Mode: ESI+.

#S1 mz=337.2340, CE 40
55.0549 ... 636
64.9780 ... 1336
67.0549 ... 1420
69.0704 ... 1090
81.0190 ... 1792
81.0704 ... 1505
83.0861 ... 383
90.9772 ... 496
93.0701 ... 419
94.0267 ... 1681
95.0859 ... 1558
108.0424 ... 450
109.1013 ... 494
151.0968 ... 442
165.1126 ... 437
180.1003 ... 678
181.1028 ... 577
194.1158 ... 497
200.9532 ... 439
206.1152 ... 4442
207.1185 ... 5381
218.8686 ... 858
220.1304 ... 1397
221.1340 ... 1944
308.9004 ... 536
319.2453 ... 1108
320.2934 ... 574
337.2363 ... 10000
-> By mass alone: 165.1126 C7H17O4+, 109.1013 C8H13+, 95.0859 C7H11+, 93.0701 C7H9+, 83.0861 C6H11+, 81.0704 C6H9+, 69.0704 C5H9+, 67.0549 C5H7+, 55.0549 C4H7+. Formula: undetermined. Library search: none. The spectrum may be mixed. Retention time: 465 s.

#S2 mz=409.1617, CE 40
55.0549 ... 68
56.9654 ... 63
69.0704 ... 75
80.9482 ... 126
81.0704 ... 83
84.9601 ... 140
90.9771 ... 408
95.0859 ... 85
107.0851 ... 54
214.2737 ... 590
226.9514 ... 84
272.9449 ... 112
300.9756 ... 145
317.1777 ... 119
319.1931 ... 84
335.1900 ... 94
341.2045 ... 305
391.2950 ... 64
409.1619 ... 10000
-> By mass alone: 95.0859 C7H11+, 81.0704 C6H9+, 69.0704 C5H9+, 55.0549 C4H7+. Formula: undetermined. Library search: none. Retention time: 466 s.

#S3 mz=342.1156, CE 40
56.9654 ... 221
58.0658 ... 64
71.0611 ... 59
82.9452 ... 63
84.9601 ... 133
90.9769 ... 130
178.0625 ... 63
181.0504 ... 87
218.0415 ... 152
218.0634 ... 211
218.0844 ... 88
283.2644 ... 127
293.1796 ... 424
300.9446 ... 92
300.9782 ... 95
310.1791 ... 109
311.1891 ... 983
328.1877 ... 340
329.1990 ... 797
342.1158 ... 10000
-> By mass alone: 71.0611 C3H7N2+, 58.0658 C3H8N+. Formula: undetermined. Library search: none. Retention time: 466 s.

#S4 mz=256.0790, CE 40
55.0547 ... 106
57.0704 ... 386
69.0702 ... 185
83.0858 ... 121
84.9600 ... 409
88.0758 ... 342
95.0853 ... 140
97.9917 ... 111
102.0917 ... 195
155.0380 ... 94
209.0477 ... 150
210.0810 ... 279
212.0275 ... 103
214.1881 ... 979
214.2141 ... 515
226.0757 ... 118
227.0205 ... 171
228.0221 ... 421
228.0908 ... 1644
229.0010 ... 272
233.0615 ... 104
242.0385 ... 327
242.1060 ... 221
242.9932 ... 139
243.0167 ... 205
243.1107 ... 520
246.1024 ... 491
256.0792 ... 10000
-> By mass alone: 102.0917 C5H12NO+, 88.0758 C4H10NO+, 69.0702 C5H9+, 57.0704 C4H9+, 55.0547 C4H7+. Formula: undetermined. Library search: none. Retention time: 467 s.

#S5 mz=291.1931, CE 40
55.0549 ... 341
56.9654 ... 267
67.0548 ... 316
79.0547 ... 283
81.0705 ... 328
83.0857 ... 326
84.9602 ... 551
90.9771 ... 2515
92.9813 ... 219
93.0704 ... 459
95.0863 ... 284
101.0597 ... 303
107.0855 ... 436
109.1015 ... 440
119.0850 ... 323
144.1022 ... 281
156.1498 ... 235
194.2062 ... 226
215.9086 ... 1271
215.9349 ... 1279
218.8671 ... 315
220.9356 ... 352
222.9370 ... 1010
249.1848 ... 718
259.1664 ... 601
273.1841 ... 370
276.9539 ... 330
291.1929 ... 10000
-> Tentative composition C16H28NaO3+. Retention time: 467 s.

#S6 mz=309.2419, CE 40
55.0549 ... 2389 = C4H7+
62.9826 ... 1520
67.0547 ... 2653 = C5H7+
69.0705 ... 2046 = C5H9+
71.0860 ... 3823 = C5H11+
79.0548 ... 3218 = C6H7+
81.0705 ... 4072 = C6H9+
83.0494 ... 1728 = C5H7O+
90.9769 ... 1355
91.0546 ... 1691 = C7H7+
93.0702 ... 4783 = C7H9+
95.0859 ... 3307 = C7H11+
99.0808 ... 3440 = C6H11O+
105.0700 ... 1853 = C8H9+
107.0860 ... 2611 = C8H11+
109.1015 ... 1438 = C8H13+
119.0856 ... 1525 = C9H11+
121.1011 ... 2749 = C9H13+
133.1014 ... 1244 = C10H13+
135.1170 ... 2248 = C10H15+
151.1120 ... 2034 = C10H15O+
161.1319 ... 1219 = C12H17+
179.1429 ... 10000 = C12H19O+
277.2149 ... 9151
291.1936 ... 1567
295.2128 ... 1719
300.9724 ... 1808
309.2419 ... 3161 = C19H33O3+ (precursor)
-> A weak lead: FA 18:3;O methyl ester, C19H32O3, [M+H]+. The spectrum may be mixed. Retention time: 467 s.

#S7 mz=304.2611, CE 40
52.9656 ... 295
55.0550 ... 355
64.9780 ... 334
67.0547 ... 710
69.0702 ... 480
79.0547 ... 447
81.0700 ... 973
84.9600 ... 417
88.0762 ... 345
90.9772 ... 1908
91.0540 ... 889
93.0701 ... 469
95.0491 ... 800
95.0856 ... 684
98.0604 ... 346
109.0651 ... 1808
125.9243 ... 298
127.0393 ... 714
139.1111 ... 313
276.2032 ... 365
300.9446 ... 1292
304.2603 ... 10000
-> By mass alone: 98.0604 C5H8NO+, 95.0856 C7H11+, 95.0491 C6H7O+, 93.0701 C7H9+, 91.0540 C7H7+, 88.0762 C4H10NO+, 81.0700 C6H9+, 79.0547 C6H7+, 69.0702 C5H9+, 67.0547 C5H7+, 55.0550 C4H7+. Formula: undetermined. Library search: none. Retention time: 468 s.

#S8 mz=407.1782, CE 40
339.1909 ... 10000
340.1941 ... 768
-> Formula: undetermined. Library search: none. Retention time: 468 s.

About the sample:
Source: Triticum aestivum
Acquired on: Thermo Q Exactive HF-X Orbitrap
Sample: extract: 80% methanol; strain: Zhoumai 22; method: positive polarity, C18; material: grain; chromatography: Reversed phase; Thermo Hypersil GOLD C18 (100 x 2.1mm, 1.9um); cultivar: ZM22
Project: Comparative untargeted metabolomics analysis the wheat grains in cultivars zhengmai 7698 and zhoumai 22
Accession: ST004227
